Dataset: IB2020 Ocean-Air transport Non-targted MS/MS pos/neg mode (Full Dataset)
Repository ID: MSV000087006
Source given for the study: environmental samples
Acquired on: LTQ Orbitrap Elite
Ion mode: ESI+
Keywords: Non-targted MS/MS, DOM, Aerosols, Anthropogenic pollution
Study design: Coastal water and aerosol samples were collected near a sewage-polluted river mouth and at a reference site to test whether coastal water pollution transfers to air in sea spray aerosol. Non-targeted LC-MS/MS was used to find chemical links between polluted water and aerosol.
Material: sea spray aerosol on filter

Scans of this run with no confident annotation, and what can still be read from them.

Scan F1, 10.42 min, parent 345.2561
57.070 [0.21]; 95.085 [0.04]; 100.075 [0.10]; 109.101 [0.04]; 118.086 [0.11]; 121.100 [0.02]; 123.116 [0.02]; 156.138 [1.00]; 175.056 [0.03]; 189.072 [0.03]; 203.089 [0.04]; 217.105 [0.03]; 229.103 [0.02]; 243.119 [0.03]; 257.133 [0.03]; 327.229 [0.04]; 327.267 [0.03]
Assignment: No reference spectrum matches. Tentative formulas, best first: C18H37N2O2S+ (score 0.12, explains 52%). By mass alone: 156.138 C9H18NO+, 118.086 C5H12NO2+, 100.075 C5H10NO+, 57.070 C4H9+.

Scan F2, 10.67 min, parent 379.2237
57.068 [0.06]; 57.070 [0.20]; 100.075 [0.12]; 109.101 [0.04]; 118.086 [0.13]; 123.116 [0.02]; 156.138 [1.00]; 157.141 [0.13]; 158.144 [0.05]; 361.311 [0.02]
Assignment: Tentative composition C23H32NaO3+. This ion alone may not settle the call. Some main peaks are unassigned, so the spectrum may be mixed.

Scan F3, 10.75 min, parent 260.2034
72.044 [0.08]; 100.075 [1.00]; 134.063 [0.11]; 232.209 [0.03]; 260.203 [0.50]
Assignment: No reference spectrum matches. Tentative formulas, best first: C14H30NOS+ (score 0.88, explains 100%). Top candidate: [M+H]+ of C14H29NOS. Under C14H30NOS+: assigned ions: 134.063 C5H12NOS+, 100.075 C5H10NO+, 72.044 C3H6NO+.
